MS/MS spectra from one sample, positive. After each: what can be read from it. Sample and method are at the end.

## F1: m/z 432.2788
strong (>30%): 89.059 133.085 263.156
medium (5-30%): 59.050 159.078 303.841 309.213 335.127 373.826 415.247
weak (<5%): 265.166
The ion is C18H42NO10+. This scan alone may not settle the call. tR 4.6 min.

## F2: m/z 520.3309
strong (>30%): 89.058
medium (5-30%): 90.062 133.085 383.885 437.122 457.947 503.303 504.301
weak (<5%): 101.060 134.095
Best ion formula, uncertain: C22H50NO12+. tR 4.6 min.

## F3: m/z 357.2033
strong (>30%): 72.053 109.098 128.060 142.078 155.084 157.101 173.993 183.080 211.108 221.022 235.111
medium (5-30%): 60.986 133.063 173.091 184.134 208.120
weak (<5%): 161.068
Best ion formula, uncertain: C20H30NaO4+. This scan alone may not settle the call. tR 4.6 min.
Assigned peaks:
133.063 C7H10NaO+
142.078 C11H10+•
157.101 C12H13+
183.080 C13H11O+
211.108 C13H16NaO+

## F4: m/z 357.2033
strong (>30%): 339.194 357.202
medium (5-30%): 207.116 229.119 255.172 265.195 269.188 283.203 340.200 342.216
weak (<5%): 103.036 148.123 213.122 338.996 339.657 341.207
Likely formula C20H30O4 ([M+Na]+, ion C20H30NaO4+). tR 4.6 min.
Assigned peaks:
229.119 C13H18NaO2+
265.195 C20H25+
283.203 C18H28NaO+
339.194 C20H28NaO3+
357.202 C20H30NaO4+ precursor

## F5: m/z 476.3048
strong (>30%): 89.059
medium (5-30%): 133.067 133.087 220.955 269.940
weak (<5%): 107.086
Likely decaethylene glycol, OCCOCCOCCOCCOCCOCCOCCOCCOCCOCCO (C20H42O11, [M+NH4]+). Class: Organooxygen compounds. tR 4.6 min.
Assigned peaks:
89.059 C4H9O2+ (*CCOCCO)
107.086 C8H11+
133.087 C6H13O3+ (*CCOCCOCCO)
Candidates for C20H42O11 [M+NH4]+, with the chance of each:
decaethylene glycol, OCCOCCOCCOCCOCCOCCOCCOCCOCCOCCO: 0.83
something else: 0.17

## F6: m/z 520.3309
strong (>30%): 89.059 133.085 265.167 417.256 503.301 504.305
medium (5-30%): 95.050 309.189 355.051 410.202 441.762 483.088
Best ion formula, uncertain: C22H50NO12+. tR 4.6 min.

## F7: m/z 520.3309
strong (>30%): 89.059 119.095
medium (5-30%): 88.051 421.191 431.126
Best ion formula, uncertain: C22H50NO12+. This scan alone may not settle the call. tR 4.6 min.

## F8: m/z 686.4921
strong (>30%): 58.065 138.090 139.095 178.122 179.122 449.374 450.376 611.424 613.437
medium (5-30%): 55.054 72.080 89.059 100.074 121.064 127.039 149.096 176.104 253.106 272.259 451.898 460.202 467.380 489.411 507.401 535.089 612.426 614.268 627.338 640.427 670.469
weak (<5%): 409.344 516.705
Low-mass fragments fit 149.096 C10H13O+, 127.039 C6H7O3+, 89.059 C4H9O2+, 72.080 C4H10N+, 58.065 C3H8N+, 55.054 C4H7+. No confident formula. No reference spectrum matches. tR 4.6 min.

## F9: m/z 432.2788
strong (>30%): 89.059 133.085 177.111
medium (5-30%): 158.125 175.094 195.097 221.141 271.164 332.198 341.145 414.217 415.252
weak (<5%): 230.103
The ion is C18H42NO10+. This scan alone may not settle the call. tR 4.6 min.

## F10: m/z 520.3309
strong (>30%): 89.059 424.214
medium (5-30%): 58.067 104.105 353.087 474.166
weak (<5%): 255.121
Likely undecaethylene glycol, OCCOCCOCCOCCOCCOCCOCCOCCOCCOCCOCCO (C22H46O12, [M+NH4]+). tR 4.6 min.
Assigned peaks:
89.059 C4H9O2+ (*CCOCCO)
255.121 C13H19O5+
Candidates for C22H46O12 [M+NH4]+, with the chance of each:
undecaethylene glycol, OCCOCCOCCOCCOCCOCCOCCOCCOCCOCCOCCO: 0.83
something else: 0.17

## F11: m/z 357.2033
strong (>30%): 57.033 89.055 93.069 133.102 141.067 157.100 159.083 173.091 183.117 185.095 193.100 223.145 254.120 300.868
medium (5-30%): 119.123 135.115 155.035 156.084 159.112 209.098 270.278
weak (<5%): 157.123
Best ion formula, uncertain: C20H30NaO4+. This scan alone may not settle the call. tR 4.6 min.
Assigned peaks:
57.033 C3H5O+
93.069 C7H9+
133.102 C10H13+
157.100 C12H13+
183.117 C14H15+
185.095 C13H13O+
193.100 C15H13+

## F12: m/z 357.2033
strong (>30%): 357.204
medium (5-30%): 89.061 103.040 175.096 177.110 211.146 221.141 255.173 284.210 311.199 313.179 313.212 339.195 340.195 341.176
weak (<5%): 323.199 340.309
Best ion formula, uncertain: C20H30NaO4+. tR 4.6 min.

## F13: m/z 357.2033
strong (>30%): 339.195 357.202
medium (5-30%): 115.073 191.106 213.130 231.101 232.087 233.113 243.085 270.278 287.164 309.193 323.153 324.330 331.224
Best ion formula, uncertain: C20H30NaO4+. This scan alone may not settle the call. tR 4.6 min.

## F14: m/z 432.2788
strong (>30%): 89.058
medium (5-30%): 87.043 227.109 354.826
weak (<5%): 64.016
Best ion formula, uncertain: C18H42NO10+. tR 4.6 min.

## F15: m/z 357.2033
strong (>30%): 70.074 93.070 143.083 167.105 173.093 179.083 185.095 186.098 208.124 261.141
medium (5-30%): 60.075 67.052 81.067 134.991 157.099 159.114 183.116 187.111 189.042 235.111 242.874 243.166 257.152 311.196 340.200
Best ion formula, uncertain: C20H30NaO4+. tR 4.6 min.
Assigned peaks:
93.070 C7H9+
173.093 C10H14NaO+
183.116 C14H15+
185.095 C13H13O+
187.111 C13H15O+
311.196 C19H28NaO2+
340.200 C20H29NaO3+•

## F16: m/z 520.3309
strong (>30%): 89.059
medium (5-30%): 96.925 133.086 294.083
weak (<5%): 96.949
Tentatively undecaethylene glycol, OCCOCCOCCOCCOCCOCCOCCOCCOCCOCCOCCO (C22H46O12, [M+NH4]+). tR 4.6 min.

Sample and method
Species: Tolypocladium inflatum
Instrument: 6545 Q-TOF LC/MS
Study design: Prefractions and HPLC fractions from four Tolypocladium fungal species were analysed by LC-MS and molecular networking to find peptaibols and related peptides such as tolypocladamide. The runs include methanol blanks and successive fractionation steps of T. inflatum.
Preparation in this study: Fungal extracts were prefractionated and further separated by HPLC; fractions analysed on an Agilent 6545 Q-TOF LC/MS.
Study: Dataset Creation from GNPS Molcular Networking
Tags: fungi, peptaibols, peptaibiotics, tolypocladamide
